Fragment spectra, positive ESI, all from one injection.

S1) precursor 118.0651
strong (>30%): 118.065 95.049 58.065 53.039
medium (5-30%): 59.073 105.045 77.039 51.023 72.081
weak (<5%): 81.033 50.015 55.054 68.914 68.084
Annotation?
Fragments: 77.039 C6H5+, 53.039 C4H5+, 51.023 C4H3+. Ion formula C8H8N+; adduct and structure open. tR 9.8 min. Collision energy 57.

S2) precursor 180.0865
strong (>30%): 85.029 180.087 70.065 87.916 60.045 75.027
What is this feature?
Fragments: 85.029 C4H5O2+, 70.065 C4H8N+, 60.045 C2H6NO+. Likely formula C6H13NO5 ([M+H]+, ion C6H14NO5+). tR 9.7 min. Collision energy 57.
Ranked candidates for C6H13NO5 [M+H]+: Nojirimycin, OCC1NC(O)C(O)C(O)C1O 31% | 5-amino-2-(hydroxymethyl)oxane-2,3,4-triol, NC1COC(O)(CO)C(O)C1O 4% | 5-amino-2,3,4,6-tetrahydroxyhexanal, NC(CO)C(O)C(O)C(O)C=O 3% | other 62%

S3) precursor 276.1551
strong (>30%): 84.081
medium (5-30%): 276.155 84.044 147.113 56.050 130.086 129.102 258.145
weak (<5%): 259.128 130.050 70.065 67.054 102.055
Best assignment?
[M+H]+ of C11H21N3O5; a weak lead is lysylglutamic acid, NCCCCC(N)C(=O)NC(CCC(=O)O)C(=O)O or something close to it. Class: Carboxylic acids and derivatives. tR 9.8 min. Collision energy 57.
Ranked candidates for C11H21N3O5 [M+H]+: lysylglutamic acid, NCCCCC(N)C(=O)NC(CCC(=O)O)C(=O)O 52% | gamma-Glutamyllysine, NCCCCC(NC(=O)CCC(N)C(=O)O)C(=O)O 3% | other 45%

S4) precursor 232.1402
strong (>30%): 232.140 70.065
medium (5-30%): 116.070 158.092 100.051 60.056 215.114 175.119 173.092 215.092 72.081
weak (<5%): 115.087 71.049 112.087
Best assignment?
Main product ions: 158.092 C6H12N3O2+, 116.070 C5H10NO2+, 70.065 C4H8N+. [M+H]+ of C8H17N5O3; a weak lead is Gly-Arg, N=C(N)NCCCC(NC(=O)CN)C(=O)O or something close to it. Class: Carboxylic acids and derivatives. tR 9.7 min. Collision energy 57.
Ranked candidates for C8H17N5O3 [M+H]+: Gly-Arg, N=C(N)NCCCC(NC(=O)CN)C(=O)O 64% | Arginylglycine, N=C(N)NCCCC(N)C(=O)NCC(=O)O 3% | other 33%

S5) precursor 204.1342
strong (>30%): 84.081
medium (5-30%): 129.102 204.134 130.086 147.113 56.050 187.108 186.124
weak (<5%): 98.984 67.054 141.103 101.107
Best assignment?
[M+H]+ of C8H17N3O3; a weak lead is GK dipeptide, NCCCCC(NC(=O)CN)C(=O)O or something close to it. Class: Carboxylic acids and derivatives. tR 9.8 min. Collision energy 57.
Ranked candidates for C8H17N3O3 [M+H]+: GK dipeptide, NCCCCC(NC(=O)CN)C(=O)O 52% | lysylglycine, NCCCCC(N)C(=O)NCC(=O)O 10% | other 38%

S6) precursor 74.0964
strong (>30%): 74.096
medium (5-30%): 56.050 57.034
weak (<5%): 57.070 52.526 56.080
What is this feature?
Tentative composition C4H12N+. tR 9.7 min. Collision energy 57.

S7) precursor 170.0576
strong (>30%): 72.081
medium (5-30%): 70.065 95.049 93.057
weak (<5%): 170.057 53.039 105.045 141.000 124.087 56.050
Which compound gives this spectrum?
[M+H]+ of C4H12NO4P, probably Demanyl phosphate, CN(C)CCOP(=O)(O)O. Class: Organic phosphoric acids and derivatives. tR 9.8 min. Collision energy 57.
Ranked candidates for C4H12NO4P [M+H]+: Demanyl phosphate, CN(C)CCOP(=O)(O)O 79% | other 21%

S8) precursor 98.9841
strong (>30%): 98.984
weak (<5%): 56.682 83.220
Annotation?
Tentative composition H4O4P+. May be an in-source fragment. tR 9.7 min. Collision energy 57.

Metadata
Organism or sample type: Homo sapiens; Rickettsia parkeri
Acquired on: Thermo Q Exactive HF hybrid Orbitrap
Study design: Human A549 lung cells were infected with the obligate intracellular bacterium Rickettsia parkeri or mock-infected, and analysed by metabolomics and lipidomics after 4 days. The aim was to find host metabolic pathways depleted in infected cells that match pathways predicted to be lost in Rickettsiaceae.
Time: 4 days
Strain: A549
Treatment: Rickettsia parkeri infection
Material: A549 cells
Sample metadata: genotype: Rickettsia parkeri & human
Dataset: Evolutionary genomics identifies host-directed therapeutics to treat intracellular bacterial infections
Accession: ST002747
